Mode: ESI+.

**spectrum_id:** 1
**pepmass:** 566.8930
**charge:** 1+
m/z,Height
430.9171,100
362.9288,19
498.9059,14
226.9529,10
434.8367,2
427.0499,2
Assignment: Reads as inorganic or metal-containing ion. tR 9.5 min.

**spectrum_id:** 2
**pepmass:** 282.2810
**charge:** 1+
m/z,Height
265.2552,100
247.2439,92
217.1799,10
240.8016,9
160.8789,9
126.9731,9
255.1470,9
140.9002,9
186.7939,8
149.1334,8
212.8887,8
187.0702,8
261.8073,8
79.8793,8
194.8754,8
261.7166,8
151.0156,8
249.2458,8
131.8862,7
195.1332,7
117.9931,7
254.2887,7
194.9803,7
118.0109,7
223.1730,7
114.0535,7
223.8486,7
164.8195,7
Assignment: Tentative composition C18H36NO+. tR 7.3 min.

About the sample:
Instrument: LTQ Orbitrap XL
Method: scan range m/z 200-600
Run type: blank
Study: Extracts and Fractions from Paenibacillus larvae
Keywords: Sevadicin, Paenilarvin, Paenibacillus larvae
